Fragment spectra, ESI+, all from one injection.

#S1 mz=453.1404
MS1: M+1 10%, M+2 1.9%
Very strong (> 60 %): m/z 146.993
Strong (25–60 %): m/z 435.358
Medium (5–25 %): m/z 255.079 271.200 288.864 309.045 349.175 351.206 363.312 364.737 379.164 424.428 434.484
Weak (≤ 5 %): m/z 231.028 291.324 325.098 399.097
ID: No formula scored well. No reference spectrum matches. Retention 58.4 min. CE 35.

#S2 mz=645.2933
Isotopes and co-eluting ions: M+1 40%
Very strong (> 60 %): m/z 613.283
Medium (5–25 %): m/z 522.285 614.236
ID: Ion formula probably C38H42N2NaO6+. Retention 59.8 min. CE 35.

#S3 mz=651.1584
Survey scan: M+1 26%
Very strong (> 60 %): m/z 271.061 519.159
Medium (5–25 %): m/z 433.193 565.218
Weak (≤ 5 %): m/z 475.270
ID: Ion formula C29H31O17+; adduct and structure open. This scan alone may not settle the call. Estimated probability 0.96. Retention 58.1 min. CE 35.
Fragment ions: 271.061: C15H11O5+

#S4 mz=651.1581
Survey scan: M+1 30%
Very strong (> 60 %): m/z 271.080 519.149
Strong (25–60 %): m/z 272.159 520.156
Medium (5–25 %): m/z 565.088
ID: Ion formula C29H31O17+; adduct and structure open. This scan alone may not settle the call. Retention 58.2 min. CE 35.

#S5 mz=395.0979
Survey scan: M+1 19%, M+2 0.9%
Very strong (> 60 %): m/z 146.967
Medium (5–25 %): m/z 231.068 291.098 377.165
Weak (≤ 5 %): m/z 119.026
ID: Ranked ion formulas (unconfirmed): C22H20ClN2OS+ (83% of fragment height). Top candidate: [M+H]+ of C22H19ClN2OS. Assuming C22H20ClN2OS+: peaks explained: 231.068 C13H12ClN2+, 146.967 C5H4ClOS+, 119.026 C5H8ClO+. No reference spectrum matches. Retention 56.0 min. CE 35.

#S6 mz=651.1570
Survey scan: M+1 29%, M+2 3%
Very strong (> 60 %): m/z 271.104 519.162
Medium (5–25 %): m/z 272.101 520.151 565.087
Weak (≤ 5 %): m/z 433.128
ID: Ion formula C29H31O17+; adduct and structure open. This scan alone may not settle the call. Some main peaks are unassigned, so the spectrum may be mixed. Retention 57.5 min. CE 35.

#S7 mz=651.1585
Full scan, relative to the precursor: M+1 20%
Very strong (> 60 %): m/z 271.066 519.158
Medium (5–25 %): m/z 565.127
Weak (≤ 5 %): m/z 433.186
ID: Ranked ion formulas (unconfirmed): C32H33ClNaO11+ (92% of fragment height). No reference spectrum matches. Retention 56.7 min. CE 35.

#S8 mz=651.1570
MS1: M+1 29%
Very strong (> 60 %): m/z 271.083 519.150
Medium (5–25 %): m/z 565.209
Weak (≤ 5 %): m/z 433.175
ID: Ranked ion formulas (unconfirmed): C21H37N2O17P2+ (91% of fragment height). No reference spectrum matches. Retention 58.5 min. CE 35.

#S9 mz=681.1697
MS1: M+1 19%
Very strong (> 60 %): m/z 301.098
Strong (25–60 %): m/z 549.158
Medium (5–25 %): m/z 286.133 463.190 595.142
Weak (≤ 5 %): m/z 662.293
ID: Ranked ion formulas (unconfirmed): C34H30N2NaO12+ (73% of fragment height). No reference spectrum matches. Retention 58.3 min. CE 35.

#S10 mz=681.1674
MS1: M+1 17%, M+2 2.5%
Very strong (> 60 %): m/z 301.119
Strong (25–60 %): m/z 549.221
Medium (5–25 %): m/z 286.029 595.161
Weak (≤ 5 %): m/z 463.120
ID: Ion formula probably C30H33O18+. This scan alone may not settle the call. Some main peaks are unassigned, so the spectrum may be mixed. Retention 61.4 min. CE 35.

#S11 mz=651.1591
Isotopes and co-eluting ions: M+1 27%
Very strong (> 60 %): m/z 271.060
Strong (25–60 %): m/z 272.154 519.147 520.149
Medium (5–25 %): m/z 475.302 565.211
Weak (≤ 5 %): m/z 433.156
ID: Ranked ion formulas (unconfirmed): C26H37O15P2+ (81% of fragment height). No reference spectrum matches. Retention 60.1 min. CE 35.

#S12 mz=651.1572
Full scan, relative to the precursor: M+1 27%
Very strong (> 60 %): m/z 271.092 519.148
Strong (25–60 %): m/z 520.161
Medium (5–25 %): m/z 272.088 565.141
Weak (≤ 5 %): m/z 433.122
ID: Ion formula C29H31O17+; adduct and structure open. This scan alone may not settle the call. Retention 57.9 min. CE 35.

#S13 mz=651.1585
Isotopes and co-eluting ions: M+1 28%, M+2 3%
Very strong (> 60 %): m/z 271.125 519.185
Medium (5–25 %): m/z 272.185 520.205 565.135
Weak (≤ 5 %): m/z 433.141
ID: Ion formula C29H31O17+; adduct and structure open. This scan alone may not settle the call. Some main peaks are unassigned, so the spectrum may be mixed. Retention 55.3 min. CE 35.

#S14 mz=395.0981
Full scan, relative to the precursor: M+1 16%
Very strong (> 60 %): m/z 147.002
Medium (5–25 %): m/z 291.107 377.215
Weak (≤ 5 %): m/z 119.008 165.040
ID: No formula scored well. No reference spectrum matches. Retention 57.5 min. CE 35.

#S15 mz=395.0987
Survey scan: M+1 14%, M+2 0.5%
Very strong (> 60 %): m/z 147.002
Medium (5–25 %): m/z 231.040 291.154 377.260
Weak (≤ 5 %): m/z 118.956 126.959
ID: No formula scored well. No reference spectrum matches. Retention 58.0 min. CE 35.

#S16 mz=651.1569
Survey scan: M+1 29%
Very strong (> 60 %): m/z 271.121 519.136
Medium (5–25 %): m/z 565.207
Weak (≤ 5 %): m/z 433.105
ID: Ion formula C29H31O17+; adduct and structure open. This scan alone may not settle the call. Some main peaks are unassigned, so the spectrum may be mixed. Retention 57.6 min. CE 35.

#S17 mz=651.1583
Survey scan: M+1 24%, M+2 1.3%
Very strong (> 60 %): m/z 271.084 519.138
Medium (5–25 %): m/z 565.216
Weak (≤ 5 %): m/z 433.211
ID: Ion formula C29H31O17+; adduct and structure open. This scan alone may not settle the call. Some main peaks are unassigned, so the spectrum may be mixed. Retention 58.0 min. CE 35.

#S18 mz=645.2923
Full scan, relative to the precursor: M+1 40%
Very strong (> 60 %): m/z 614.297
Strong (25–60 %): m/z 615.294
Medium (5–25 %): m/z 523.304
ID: No formula scored well. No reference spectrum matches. Retention 59.9 min. CE 35.

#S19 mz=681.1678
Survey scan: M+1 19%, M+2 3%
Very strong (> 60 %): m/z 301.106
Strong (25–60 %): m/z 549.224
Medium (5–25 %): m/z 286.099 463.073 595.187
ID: Ion formula probably C30H33O18+. This scan alone may not settle the call. Estimated probability 0.73. Retention 61.3 min. CE 35.
Fragment ions: 286.099: C20H14O2+•; 301.106: C17H17O5+; 463.073: C17H19O15+
Structure candidates for C30H32O18 [M+H]+, most likely first: 0.10 Chrysoeriol 7-O-(6''-malonyl-apiosyl-glucoside), COc1cc(-c2cc(=O)c3c(O)cc(OC4OC(COC(=O)CC(=O)O)C(O)C(O)C4OC4OCC(O)(CO)C4O)cc3o2)ccc1O; 0.90 none of these

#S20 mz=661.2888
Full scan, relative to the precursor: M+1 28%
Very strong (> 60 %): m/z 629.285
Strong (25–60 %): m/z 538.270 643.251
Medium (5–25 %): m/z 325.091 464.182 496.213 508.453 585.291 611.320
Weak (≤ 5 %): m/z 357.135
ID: No formula scored well. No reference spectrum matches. Retention 60.3 min. CE 35.

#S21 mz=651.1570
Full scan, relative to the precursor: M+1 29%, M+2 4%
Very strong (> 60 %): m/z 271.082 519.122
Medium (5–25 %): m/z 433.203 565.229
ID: Ion formula C29H31O17+; adduct and structure open. This scan alone may not settle the call. Estimated probability 0.98. Retention 57.6 min. CE 35.
Fragment ions: 271.082: C12H15O7+

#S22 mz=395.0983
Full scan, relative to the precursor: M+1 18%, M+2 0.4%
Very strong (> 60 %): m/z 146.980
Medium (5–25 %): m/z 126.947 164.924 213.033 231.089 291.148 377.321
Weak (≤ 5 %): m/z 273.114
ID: Ranked ion formulas (unconfirmed): C19H15N4O6+ (57% of fragment height). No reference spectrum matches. Retention 58.9 min. CE 35.

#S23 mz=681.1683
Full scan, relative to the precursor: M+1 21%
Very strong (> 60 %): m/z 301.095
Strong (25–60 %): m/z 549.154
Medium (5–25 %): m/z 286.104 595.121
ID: Ranked ion formulas (unconfirmed): C34H30N2NaO12+ (81% of fragment height). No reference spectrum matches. Retention 55.4 min. CE 35.

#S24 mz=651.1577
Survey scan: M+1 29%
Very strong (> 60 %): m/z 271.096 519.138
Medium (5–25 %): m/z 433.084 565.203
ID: Ranked ion formulas (unconfirmed): C26H35O17S+ (84% of fragment height). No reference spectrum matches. Retention 57.2 min. CE 35.

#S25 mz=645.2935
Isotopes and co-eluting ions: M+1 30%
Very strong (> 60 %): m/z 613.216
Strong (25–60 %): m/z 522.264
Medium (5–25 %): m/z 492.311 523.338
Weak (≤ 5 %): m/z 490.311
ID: Ion formula probably C38H42N2NaO6+. Some main peaks are unassigned, so the spectrum may be mixed. Retention 58.8 min. CE 35.

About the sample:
Listed for the study as a whole: Petroselinum crispum, blank sample
Mass spectrometer: LTQ-FT (Thermo Fisher Scientific)
Run details: treatment: cultivation shelf grown, 34S labeled; organism: Petroselinum crispum; tissue: shoot
Dataset: LC-MS analysis of parsley
